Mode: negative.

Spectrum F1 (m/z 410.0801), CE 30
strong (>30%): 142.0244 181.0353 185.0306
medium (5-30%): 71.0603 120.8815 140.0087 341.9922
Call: Candidate ion formulas, none certain: C20H16N3O5S- 0.25. It comes off at 6.1 min.

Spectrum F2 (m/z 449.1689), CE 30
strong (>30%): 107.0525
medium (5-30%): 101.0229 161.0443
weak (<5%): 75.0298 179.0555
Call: Candidate ion formulas, none certain: C17H29N4O8S- 0.24. It comes off at 9.1 min.

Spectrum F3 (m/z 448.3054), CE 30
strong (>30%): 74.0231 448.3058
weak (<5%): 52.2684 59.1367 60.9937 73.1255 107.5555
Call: The ion is C26H42NO5-. Class: Steroids and steroid derivatives. This scan alone may not settle the call. (p = 0.98). It comes off at 6.1 min.
Peak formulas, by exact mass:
74.0231 C2H4NO2-
448.3058 C26H42NO5- (precursor)

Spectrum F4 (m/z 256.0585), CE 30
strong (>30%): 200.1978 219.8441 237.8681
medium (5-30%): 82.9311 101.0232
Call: Tentative composition C8H15ClNO6-. This scan alone may not settle the call. Much of the strong signal is not assigned to this ion. It comes off at 7.3 min.

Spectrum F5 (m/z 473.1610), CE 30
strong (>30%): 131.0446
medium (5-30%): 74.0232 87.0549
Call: No confident match or formula. It comes off at 9.1 min.

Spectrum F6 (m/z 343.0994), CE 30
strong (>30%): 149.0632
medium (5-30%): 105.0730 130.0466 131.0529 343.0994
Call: Candidate ion formulas, none certain: C19H19O4S- 0.40. It comes off at 8.9 min.

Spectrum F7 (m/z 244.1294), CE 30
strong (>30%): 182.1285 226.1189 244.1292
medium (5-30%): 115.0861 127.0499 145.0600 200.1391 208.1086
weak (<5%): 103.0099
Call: Tentatively H-Val-Gln-OH, CC(C)C(N)C(=O)NC(CCC(N)=O)C(=O)O or a related isomer (C10H19N3O4, [M-H]-). Class: Carboxylic acids and derivatives. (p = 0.68). It comes off at 8.5 min.
Peak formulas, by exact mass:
115.0861 C5H11N2O-
127.0499 C5H7N2O2-
145.0600 C5H9N2O3- loss of C5H9NO
182.1285 C9H16N3O- loss of CH2O3
200.1391 C9H18N3O2- loss of CO2
226.1189 C10H16N3O3- loss of H2O
244.1292 C10H18N3O4- (precursor)
Possible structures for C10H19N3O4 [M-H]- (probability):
H-Val-Gln-OH, CC(C)C(N)C(=O)NC(CCC(N)=O)C(=O)O: 0.68
something else: 0.32

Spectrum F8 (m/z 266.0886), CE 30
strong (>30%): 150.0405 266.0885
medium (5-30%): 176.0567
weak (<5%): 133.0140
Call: [M-H]- of C10H13N5O4, probably 2'-Deoxyguanosine, N=c1nc(O)c2ncn(C3CC(O)C(CO)O3)c2[nH]1. Class: Purine nucleosides. (p = 0.81). It comes off at 6.6 min.
Peak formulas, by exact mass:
150.0405 C5H4N5O- (piece *n1cnc2c(O)nc(=N)[nH]c21)
176.0567 C7H6N5O- loss of C3H6O3
266.0885 C10H12N5O4- (precursor)
Possible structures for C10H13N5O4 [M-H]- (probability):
2'-Deoxyguanosine, N=c1nc(O)c2ncn(C3CC(O)C(CO)O3)c2[nH]1: 0.81
something else: 0.19

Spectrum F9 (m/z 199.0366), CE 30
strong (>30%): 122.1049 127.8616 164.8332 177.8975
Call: Likely inorganic or metal-containing ion. (p = 0.65). It comes off at 6.0 min.

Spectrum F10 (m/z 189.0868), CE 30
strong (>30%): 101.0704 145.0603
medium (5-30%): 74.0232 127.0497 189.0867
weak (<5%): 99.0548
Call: Tentatively alanyl-threonine, CC(N)C(=O)NC(C(=O)O)C(C)O or a related isomer (C7H14N2O4, [M-H]-). Class: Carboxylic acids and derivatives. (p = 0.68). It comes off at 8.8 min.
Peak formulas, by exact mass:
74.0232 C2H4NO2-
101.0704 C4H9N2O- loss of C3H4O3
127.0497 C5H7N2O2- loss of C2H6O2
145.0603 C5H9N2O3- loss of C2H4O
189.0867 C7H13N2O4- (precursor)
Possible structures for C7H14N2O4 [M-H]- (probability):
alanyl-threonine, CC(N)C(=O)NC(C(=O)O)C(C)O: 0.68
something else: 0.32

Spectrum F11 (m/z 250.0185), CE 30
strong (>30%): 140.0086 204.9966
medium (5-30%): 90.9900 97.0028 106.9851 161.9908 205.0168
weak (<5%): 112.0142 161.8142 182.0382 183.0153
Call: Tentative composition C6H5N5NaO5-. This ion alone may not settle the call. (p = 0.70). It comes off at 6.1 min.
Peak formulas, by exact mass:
90.9900 C2N2NaO-
97.0028 C3HN2O2-
106.9851 C2N2NaO2-
112.0142 C3H2N3O2-
140.0086 C4H2N3O3-
161.9908 C4HN3NaO3- loss of C2H4N2O2
183.0153 C5H3N4O4- loss of CH2NNaO

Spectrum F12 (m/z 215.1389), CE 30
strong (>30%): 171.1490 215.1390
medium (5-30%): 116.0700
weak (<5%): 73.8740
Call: Tentatively Valylvaline, CC(C)C(N)C(=O)NC(C(=O)O)C(C)C or a related isomer (C10H20N2O3, [M-H]-). Class: Carboxylic acids and derivatives. (p = 0.67). It comes off at 7.5 min.
Peak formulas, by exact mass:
116.0700 C5H10NO2- loss of C5H9NO
171.1490 C9H19N2O- loss of CO2
215.1390 C10H19N2O3- (precursor)
Possible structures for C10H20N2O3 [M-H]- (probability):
Valylvaline, CC(C)C(N)C(=O)NC(C(=O)O)C(C)C: 0.67
3-methyl-2-[[2-(propylamino)acetyl]amino]butanoic acid, CCCNCC(=O)NC(C(=O)O)C(C)C: 0.08
2-(2-aminopentanoylamino)-3-methylbutanoic acid, CCCC(N)C(=O)NC(C(=O)O)C(C)C: 0.06
something else: 0.19

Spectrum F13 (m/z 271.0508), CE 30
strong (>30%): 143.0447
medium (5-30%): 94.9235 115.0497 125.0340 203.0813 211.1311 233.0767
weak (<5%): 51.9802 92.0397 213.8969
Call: C8H14ClN2O6-; most likely C8H14N2O6 as [M+Cl]-. No structure assigned. The selected precursor is its M+2 isotope peak. (p = 0.87). It comes off at 7.0 min.

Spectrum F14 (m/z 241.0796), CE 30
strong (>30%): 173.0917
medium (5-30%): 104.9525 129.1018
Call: C8H14N2NaO5-; most likely C7H14N2O3 as [M-H+HCOONa]-. No structure assigned. Class: Carboxylic acids and derivatives. This ion alone may not settle the call. (p = 0.87). It comes off at 8.1 min.
Peak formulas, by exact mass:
129.1018 C6H13N2O-
173.0917 C7H13N2O3- loss of CHNaO2

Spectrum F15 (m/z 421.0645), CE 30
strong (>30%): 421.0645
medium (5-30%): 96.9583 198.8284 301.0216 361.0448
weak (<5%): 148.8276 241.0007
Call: The ion is C12H21O14S-. It comes off at 8.9 min.

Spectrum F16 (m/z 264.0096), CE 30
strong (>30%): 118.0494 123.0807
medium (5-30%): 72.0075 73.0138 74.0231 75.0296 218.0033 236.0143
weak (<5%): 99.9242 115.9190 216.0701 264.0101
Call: Candidate ion formulas, none certain: C9H11ClNO4S- 0.51; C8H11NO5PS- 0.24. Assuming C9H11ClNO4S-: fragment formulas: 236.0143 C8H11ClNO3S-, 218.0033 C8H9ClNO2S-, 123.0807 C8H11O-, 118.0494 C4H8NO3-, 74.0231 C2H4NO2-, 72.0075 C2H2NO2-. The spectrum may be mixed. It comes off at 8.4 min.

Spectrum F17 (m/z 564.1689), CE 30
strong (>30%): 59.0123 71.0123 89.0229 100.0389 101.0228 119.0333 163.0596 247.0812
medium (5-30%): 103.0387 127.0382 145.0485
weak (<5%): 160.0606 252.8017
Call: Candidate ion formulas, none certain: C26H30NO13- 0.44. It comes off at 9.2 min.

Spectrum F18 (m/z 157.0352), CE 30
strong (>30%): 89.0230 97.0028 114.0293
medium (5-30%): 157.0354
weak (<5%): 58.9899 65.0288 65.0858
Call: Tentatively Allantoin, NC(=O)NC1N=C(O)N=C1O or a related isomer (C4H6N4O3, [M-H]-). (p = 0.67). It comes off at 6.5 min.
Peak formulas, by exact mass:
97.0028 C3HN2O2- loss of CH4N2O
114.0293 C3H4N3O2- loss of HNCO
157.0354 C4H5N4O3- (precursor)
Possible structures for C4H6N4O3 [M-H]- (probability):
Allantoin, NC(=O)NC1N=C(O)N=C1O: 0.25
something else: 0.75

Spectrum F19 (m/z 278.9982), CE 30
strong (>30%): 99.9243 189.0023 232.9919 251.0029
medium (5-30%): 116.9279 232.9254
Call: Likely iron adduct ion: FeC8H15O5S-. (p = 0.55). It comes off at 8.2 min.

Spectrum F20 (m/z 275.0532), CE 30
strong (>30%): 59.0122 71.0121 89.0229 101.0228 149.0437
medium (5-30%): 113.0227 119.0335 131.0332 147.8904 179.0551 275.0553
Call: Tentative composition C8H16ClO8-. (p = 0.52). It comes off at 8.6 min.
Peak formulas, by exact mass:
59.0122 C2H3O2-
71.0121 C3H3O2-
89.0229 C3H5O3-
101.0228 C4H5O3-
113.0227 C5H5O3-
119.0335 C4H7O4-
131.0332 C5H7O4-
149.0437 C5H9O5-
179.0551 C6H11O6- loss of C2H5ClO2
Possible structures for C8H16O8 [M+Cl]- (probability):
OCC(O)C(O)C1OC(O)(CO)C(O)C1O: 0.30
OCC(O)C1OC(O)C(O)(CO)C(O)C1O: 0.04
glycero-galacto-Octulose, OCC(O)C1OC(O)(CO)C(O)C(O)C1O: 0.03
something else: 0.63

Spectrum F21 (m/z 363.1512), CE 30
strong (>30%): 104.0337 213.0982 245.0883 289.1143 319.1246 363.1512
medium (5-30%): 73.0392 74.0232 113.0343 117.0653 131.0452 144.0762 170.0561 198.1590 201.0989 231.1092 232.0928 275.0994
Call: The ion is C13H23N4O8-. Class: Polypeptides. (p = 0.98). It comes off at 9.4 min.
Peak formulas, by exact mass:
73.0392 C2H5N2O-
74.0232 C2H4NO2-
104.0337 C3H6NO3-
113.0343 C4H5N2O2-
117.0653 C4H9N2O2-
131.0452 C4H7N2O3-
144.0762 C5H10N3O2-
170.0561 C6H8N3O3-
198.1590 C10H20N3O-
363.1512 C13H23N4O8- (precursor)

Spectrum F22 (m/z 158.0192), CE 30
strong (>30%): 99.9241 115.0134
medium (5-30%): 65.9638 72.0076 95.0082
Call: Tentative composition C4H4N3O4-. (p = 0.76). It comes off at 5.7 min.
Peak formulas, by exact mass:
72.0076 C2H2NO2- loss of C2H2N2O2
115.0134 C3H3N2O3- loss of HNCO

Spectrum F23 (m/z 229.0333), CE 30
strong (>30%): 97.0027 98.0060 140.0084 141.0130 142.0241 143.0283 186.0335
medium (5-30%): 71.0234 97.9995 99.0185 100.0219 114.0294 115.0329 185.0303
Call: No annotation. The spectrum may be mixed. It comes off at 6.7 min.

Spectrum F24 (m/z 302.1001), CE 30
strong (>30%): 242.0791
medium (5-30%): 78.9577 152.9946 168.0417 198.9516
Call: [M+HCOO]- of C8H20NO6P, probably Glycero-3-phosphocholine, C[N+](C)(C)CCOP(=O)([O-])OCC(O)CO. (p = 0.73). It comes off at 8.7 min.
Peak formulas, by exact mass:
78.9577 O3P- metaphosphate
152.9946 C3H6O5P- glycerophosphate minus water
168.0417 C4H11NO4P-
242.0791 C7H17NO6P- (piece *[N+](C)(C)CCOP(=O)([O-])OCC(O)CO)
Possible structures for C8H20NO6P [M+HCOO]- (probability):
Glycero-3-phosphocholine, C[N+](C)(C)CCOP(=O)([O-])OCC(O)CO: 0.73
something else: 0.27

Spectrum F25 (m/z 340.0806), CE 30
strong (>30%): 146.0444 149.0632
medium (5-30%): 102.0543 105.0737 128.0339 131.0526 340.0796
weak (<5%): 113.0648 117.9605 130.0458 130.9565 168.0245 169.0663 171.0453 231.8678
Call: Candidate ion formulas, none certain: C10H18N3O8S- 0.11. It comes off at 8.9 min.

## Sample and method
Sample origin: Homo sapiens
Instrument: Thermo Q Exactive Plus Orbitrap
Study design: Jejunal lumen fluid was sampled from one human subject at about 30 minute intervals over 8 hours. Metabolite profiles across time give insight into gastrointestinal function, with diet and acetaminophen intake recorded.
Run details: material: jejunum lumen supernatant; time: time point 20; method: HILIC, negative mode; factor: Time point 20
Study: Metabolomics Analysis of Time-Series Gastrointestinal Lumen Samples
